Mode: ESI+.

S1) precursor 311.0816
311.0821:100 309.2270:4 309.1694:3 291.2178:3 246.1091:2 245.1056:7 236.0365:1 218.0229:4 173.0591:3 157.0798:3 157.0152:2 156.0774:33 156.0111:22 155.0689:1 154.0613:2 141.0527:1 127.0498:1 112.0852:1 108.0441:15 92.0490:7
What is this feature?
Likely Sulfadimethoxine, COc1cc(NS(=O)(=O)c2ccc(N)cc2)nc(OC)n1 (C12H14N4O4S, [M+H]+). Class: Benzene and substituted derivatives. Retention 3.2 min.
Annotated peaks: 311.0821 precursor; 218.0229 C6H8N3O4S+; 156.0774 C6H10N3O2+; 156.0111 C6H6NO2S+; 154.0613 C6H8N3O2+; 108.0441 C6H6NO+; 92.0490 C6H6N+
Ranked candidates for C12H14N4O4S [M+H]+: Sulfadimethoxine, COc1cc(NS(=O)(=O)c2ccc(N)cc2)nc(OC)n1: 78%; sulphamoprine, COc1cc(OC)nc(NS(=O)(=O)c2ccc(N)cc2)n1: 9%; Sulfadoxine, COc1ncnc(NS(=O)(=O)c2ccc(N)cc2)c1OC: 5%; none of these: 8%

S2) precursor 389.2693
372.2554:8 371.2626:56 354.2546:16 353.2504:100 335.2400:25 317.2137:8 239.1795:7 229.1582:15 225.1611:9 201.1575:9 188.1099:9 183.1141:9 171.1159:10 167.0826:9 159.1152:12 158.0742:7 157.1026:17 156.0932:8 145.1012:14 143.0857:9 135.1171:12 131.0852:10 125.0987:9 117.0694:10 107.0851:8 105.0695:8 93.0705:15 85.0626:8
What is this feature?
Ion formula C24H37O4+; adduct and structure open. Retention 3.2 min.

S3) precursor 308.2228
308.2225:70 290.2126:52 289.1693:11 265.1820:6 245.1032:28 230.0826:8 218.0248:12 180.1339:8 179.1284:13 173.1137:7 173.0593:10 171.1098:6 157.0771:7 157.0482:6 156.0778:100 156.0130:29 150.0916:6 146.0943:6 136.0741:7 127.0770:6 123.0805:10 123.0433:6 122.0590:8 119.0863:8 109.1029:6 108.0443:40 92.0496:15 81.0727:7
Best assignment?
Likely formula C18H29NO3 ([M+H]+, ion C18H30NO3+). Retention 3.2 min.
Annotated peaks: 308.2225 precursor; 290.2126 C18H28NO2+; 150.0916 C9H12NO+; 123.0805 C8H11O+; 123.0433 C7H7O2+; 119.0863 C9H11+; 108.0443 C6H6NO+; 92.0496 C6H6N+

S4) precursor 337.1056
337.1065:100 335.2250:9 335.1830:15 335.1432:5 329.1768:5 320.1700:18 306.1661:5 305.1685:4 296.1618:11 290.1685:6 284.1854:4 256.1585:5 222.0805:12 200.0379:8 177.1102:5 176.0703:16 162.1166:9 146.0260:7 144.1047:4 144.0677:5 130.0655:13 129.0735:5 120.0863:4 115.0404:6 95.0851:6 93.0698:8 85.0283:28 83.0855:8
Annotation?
Best ion formula, uncertain: C18H18NaO5+. This scan alone may not settle the call. Retention 3.2 min.

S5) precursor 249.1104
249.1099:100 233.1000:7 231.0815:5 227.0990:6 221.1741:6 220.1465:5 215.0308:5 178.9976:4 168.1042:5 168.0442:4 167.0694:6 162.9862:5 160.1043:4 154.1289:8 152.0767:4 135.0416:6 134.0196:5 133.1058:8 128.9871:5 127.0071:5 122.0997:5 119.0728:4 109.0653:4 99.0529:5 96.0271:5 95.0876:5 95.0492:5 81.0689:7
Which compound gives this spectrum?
Best ion formula, uncertain: C12H18NaO4+. This scan alone may not settle the call. Retention 3.3 min.

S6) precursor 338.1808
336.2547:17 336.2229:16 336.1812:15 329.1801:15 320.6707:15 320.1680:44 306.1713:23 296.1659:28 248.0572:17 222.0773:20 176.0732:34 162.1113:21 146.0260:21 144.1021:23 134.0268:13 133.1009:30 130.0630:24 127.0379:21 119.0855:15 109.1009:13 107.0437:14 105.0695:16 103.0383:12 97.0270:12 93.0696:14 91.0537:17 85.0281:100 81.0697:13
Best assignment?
By mass alone: 144.1021 C7H14NO2+, 133.1009 C10H13+, 119.0855 C9H11+, 109.1009 C8H13+, 105.0695 C8H9+, 93.0696 C7H9+, 91.0537 C7H7+, 85.0281 C4H5O2+, 81.0697 C6H9+. Commonly read as 91.0537 (benzyl or tropylium), though other structures fit. Retention 3.3 min.

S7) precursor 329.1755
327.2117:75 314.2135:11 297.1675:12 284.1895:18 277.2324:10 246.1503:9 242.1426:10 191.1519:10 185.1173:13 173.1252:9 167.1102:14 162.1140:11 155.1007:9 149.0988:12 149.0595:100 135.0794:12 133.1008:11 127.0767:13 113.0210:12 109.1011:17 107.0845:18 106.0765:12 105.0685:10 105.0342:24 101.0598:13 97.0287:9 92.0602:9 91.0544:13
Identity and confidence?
Likely formula C20H24O4 ([M+H]+, ion C20H25O4+). Retention 3.3 min.

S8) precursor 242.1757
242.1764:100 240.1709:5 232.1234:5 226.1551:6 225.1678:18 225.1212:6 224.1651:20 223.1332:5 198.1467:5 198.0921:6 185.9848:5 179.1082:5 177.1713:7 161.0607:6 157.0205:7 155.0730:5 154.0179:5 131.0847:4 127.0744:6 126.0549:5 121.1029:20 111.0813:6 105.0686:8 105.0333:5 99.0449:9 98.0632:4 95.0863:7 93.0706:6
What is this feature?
Best ion formula, uncertain: C13H24NO3+. Retention 3.3 min.

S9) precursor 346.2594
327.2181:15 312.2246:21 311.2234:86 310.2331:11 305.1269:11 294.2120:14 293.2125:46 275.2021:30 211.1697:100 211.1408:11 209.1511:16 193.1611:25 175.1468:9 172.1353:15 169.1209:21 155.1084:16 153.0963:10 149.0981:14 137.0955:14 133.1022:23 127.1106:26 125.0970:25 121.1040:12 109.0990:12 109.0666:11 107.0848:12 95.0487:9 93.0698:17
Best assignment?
Best ion formula, uncertain: C18H36NO5+. Retention 3.3 min.
Annotated peaks: 311.2234 C18H31O4+; 293.2125 C18H29O3+; 275.2021 C18H27O2+; 211.1697 C13H23O2+; 137.0955 C9H13O+; 133.1022 C10H13+; 125.0970 C8H13O+; 107.0848 C8H11+; 95.0487 C6H7O+; 93.0698 C7H9+

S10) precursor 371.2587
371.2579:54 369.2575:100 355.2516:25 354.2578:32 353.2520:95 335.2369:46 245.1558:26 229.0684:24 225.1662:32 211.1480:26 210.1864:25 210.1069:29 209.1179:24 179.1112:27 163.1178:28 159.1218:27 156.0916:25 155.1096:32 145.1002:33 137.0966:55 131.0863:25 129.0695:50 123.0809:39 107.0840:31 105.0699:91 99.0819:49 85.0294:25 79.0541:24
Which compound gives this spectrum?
Best ion formula, uncertain: C24H35O3+. Retention 3.3 min.

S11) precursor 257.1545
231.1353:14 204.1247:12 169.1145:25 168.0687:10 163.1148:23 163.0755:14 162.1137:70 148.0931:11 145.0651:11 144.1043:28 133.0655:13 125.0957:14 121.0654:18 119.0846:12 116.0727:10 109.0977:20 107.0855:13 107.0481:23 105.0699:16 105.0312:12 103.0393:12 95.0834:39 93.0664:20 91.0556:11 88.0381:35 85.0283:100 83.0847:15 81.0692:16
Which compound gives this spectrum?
Best ion formula, uncertain: C17H21O2+. This scan alone may not settle the call. Retention 3.4 min.

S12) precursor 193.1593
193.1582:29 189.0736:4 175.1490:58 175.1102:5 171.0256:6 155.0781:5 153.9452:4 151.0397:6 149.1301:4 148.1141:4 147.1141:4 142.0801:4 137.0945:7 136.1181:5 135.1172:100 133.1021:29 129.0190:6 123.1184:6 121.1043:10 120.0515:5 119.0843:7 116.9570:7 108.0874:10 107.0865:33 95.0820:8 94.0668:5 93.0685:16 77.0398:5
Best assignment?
Likely formula C13H20O ([M+H]+, ion C13H21O+). This scan alone may not settle the call. Retention 3.4 min.
Annotated peaks: 193.1582 precursor; 175.1490 C13H19+; 135.1172 C10H15+; 133.1021 C10H13+; 107.0865 C8H11+
Ranked candidates for C13H20O [M+H]+: 1-(3-methyl-6-prop-1-en-2-ylcyclohex-2-en-1-yl)propan-2-one, C=C(C)C1CCC(C)=CC1CC(C)=O: 8%; CC(=O)CCC1=C(C)C=CCC1(C)C: 7%; none of these: 85%

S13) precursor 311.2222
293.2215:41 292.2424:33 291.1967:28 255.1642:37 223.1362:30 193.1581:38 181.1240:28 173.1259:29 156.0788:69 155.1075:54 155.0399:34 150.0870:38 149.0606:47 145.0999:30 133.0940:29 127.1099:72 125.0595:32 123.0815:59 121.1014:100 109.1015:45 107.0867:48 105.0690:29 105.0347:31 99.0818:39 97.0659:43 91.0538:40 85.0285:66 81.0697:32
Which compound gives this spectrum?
Best ion formula, uncertain: C18H31O4+. Retention 3.4 min.

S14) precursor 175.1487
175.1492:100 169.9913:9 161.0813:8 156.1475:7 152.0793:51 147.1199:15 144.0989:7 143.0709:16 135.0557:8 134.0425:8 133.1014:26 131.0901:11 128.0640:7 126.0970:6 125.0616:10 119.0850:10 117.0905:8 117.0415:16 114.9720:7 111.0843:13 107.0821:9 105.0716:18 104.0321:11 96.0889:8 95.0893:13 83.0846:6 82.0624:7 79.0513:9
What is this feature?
Best ion formula, uncertain: C13H19+. Some main peaks are unassigned, so the spectrum may be mixed. Retention 3.4 min.

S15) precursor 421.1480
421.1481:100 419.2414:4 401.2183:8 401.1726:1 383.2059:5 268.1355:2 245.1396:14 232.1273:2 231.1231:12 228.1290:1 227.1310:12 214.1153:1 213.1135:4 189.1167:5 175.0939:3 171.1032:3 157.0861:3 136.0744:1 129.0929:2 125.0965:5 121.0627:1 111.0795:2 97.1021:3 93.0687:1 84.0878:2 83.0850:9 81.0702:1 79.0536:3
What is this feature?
Best ion formula, uncertain: C19H26NaO9+. Another ion of the same compound would help confirm this. Retention 3.4 min.

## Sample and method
Organism: Homo sapiens
Instrument: maXis
Study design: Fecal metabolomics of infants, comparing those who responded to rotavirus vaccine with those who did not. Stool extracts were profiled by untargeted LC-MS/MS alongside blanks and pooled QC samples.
Extract: 90% ethanol
Material: stool
Clinical group: rotavirus vaccine non-responder
Cesarean delivery: No
Treatment: antibiotic use: <1 month
Title: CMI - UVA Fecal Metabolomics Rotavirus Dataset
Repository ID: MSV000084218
